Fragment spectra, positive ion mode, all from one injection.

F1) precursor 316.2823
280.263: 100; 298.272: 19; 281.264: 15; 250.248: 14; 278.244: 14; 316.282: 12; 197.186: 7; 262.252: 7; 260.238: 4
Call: Likely formula C18H37NO3 ([M+H]+, ion C18H38NO3+). Retention time: 294 s.
Peak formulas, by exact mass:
262.252: C18H32N+ loss of 3 H2O
280.263: C18H34NO+ loss of 2 H2O
298.272: C18H36NO2+ loss of H2O
316.282: C18H38NO3+ precursor

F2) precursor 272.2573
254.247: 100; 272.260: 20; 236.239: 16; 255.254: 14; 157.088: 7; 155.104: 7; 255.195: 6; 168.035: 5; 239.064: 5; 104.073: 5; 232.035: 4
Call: Likely formula C16H33NO2 ([M+H]+, ion C16H34NO2+). A better scan would help confirm this. Retention time: 298 s.
Peak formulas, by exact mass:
254.247: C16H32NO+ loss of H2O
272.260: C16H34NO2+ precursor

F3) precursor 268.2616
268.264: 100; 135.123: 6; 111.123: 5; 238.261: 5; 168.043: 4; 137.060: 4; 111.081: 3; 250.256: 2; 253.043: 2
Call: Composition C17H34NO+; not identified further. A better scan would help confirm this. Retention time: 314 s.

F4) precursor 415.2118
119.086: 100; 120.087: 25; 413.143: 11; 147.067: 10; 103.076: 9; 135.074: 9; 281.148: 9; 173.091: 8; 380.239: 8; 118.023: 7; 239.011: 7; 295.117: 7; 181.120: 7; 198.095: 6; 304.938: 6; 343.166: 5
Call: Likely formula C24H30O6 ([M+H]+, ion C24H31O6+). A better scan would help confirm this. Retention time: 317 s.
Peak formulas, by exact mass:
103.076: C5H11O2+
119.086: C9H11+
295.117: C15H19O6+ loss of C9H12

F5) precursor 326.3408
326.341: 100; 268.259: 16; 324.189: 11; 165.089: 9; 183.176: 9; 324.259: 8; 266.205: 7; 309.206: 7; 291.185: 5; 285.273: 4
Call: Best ion formula, uncertain: C21H44NO+. A better scan would help confirm this. Retention time: 322 s.

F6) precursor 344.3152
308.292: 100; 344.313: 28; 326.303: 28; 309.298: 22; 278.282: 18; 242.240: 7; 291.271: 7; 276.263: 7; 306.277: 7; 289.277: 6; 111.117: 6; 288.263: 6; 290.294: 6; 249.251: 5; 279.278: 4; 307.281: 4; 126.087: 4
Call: Composition C20H42NO3+; not identified further. A better scan would help confirm this. Retention time: 325 s.

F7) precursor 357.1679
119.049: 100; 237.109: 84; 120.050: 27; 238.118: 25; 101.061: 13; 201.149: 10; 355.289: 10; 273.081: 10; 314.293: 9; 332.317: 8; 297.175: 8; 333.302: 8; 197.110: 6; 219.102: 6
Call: Best ion formula, uncertain: C21H25O5+. A better scan would help confirm this. Retention time: 330 s.

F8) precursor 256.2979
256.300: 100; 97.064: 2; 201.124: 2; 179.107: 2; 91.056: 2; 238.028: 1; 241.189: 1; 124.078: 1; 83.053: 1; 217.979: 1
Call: Best ion formula, uncertain: C17H38N+. A better scan would help confirm this. Retention time: 336 s.

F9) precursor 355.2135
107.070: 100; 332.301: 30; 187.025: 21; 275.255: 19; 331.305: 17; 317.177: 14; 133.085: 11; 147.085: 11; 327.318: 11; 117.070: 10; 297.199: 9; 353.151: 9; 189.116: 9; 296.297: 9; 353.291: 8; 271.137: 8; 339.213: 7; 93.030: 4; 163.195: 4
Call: Likely 2-(2-dodecoxyethoxy)ethyl hydrogen sulfate, CCCCCCCCCCCCOCCOCCOS(=O)(=O)O or a close isomer (C16H34O6S, [M+H]+). Class: Organic sulfuric acids and derivatives. A better scan would help confirm this. Retention time: 354 s.
Peak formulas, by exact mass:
107.070: C4H11O3+
117.070: C9H9+
133.085: C6H13O3+
147.085: C7H15OS+
271.137: C14H23O3S+ loss of C2H12O3
Structure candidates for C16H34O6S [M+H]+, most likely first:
70% 2-(2-dodecoxyethoxy)ethyl hydrogen sulfate, CCCCCCCCCCCCOCCOCCOS(=O)(=O)O
30% something else

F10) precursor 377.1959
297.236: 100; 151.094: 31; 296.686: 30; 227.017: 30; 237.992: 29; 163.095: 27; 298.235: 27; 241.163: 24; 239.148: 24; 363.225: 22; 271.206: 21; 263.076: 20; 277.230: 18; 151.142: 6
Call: Best ion formula, uncertain: C16H34NaO6S+. A better scan would help confirm this. Some main peaks are unassigned, so the spectrum may be mixed. Retention time: 356 s.

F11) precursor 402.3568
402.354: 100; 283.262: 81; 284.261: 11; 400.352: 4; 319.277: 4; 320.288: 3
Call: Best ion formula, uncertain: C23H48NO4+. A better scan would help confirm this. Retention time: 361 s.
Peak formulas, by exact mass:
283.262: C18H35O2+ loss of C5H13NO2
402.354: C23H48NO4+ precursor

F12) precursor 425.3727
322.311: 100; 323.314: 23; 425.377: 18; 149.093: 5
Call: [M+H]+ of C25H48N2O3; a weak lead is CCCCCCCCC=CCCCCCCCC(=O)NCCC[N+](C)(C)CC(=O)[O-] or something close to it. A better scan would help confirm this. Retention time: 361 s.
Peak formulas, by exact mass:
149.093: C5H13N2O3+
322.311: C21H40NO+ loss of C4H9NO2
425.377: C25H49N2O3+ precursor
Structure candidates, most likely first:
52% CCCCCCCCC=CCCCCCCCC(=O)NCCC[N+](C)(C)CC(=O)[O-] as [M+H]+
7% CCCCCCCCC=CCCCCCCCC(=O)NCCC[N+](C)(C)CC(=O)O as [M]+
41% something else

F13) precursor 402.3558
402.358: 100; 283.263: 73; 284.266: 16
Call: [M]+ of C23H48NO4; a weak lead is 2-hexadecanoyloxyethyl-bis(2-hydroxyethyl)-methylazanium, CCCCCCCCCCCCCCCC(=O)OCC[N+](C)(CCO)CCO or something close to it. Retention time: 362 s.
Peak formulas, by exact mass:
283.263: C18H35O2+ loss of C5H13NO2
402.358: C23H48NO4+ precursor
Structure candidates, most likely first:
70% 2-hexadecanoyloxyethyl-bis(2-hydroxyethyl)-methylazanium, CCCCCCCCCCCCCCCC(=O)OCC[N+](C)(CCO)CCO as [M]+
3% 2-[2-[2-(methylamino)ethoxy]ethoxy]ethyl hexadecanoate, CCCCCCCCCCCCCCCC(=O)OCCOCCOCCNC as [M+H]+
27% something else

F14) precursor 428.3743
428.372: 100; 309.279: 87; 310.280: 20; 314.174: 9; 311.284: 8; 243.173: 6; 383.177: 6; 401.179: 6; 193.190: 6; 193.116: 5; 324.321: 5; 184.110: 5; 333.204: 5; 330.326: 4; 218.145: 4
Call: Composition C25H50NO4+; not identified further. A better scan would help confirm this. Retention time: 369 s.
Peak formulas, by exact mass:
309.279: C20H37O2+ loss of C5H13NO2
428.372: C25H50NO4+ precursor
Structure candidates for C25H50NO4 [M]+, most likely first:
10% CCCCCCCCC=CCCCCCCCC(=O)OCC[N+](C)(CCO)CCO
5% CCCCCCCCCCCCCCCC(CC(=O)OCC[N+](C)(C)C)OC(C)=O (in silico)
85% something else

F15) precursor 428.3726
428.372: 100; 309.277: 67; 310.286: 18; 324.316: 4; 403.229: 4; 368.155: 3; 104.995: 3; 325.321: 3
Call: Composition C25H50NO4+; not identified further. A better scan would help confirm this. Retention time: 372 s.
Peak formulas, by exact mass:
309.277: C20H37O2+ loss of C5H13NO2
428.372: C25H50NO4+ precursor

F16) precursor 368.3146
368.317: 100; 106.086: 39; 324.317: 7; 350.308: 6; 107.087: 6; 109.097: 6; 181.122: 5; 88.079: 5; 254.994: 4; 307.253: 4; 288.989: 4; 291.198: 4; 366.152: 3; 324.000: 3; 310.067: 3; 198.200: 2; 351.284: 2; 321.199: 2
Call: A weak lead: FA 18:2 amide of diethanolamine, C22H41NO3, [M+H]+. Retention time: 382 s.
Peak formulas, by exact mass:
106.086: C4H12NO2+
181.122: C11H17O2+ loss of C11H25NO
368.317: C22H42NO3+ precursor

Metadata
Species: Homo sapiens
Acquired on: maXis
Preparation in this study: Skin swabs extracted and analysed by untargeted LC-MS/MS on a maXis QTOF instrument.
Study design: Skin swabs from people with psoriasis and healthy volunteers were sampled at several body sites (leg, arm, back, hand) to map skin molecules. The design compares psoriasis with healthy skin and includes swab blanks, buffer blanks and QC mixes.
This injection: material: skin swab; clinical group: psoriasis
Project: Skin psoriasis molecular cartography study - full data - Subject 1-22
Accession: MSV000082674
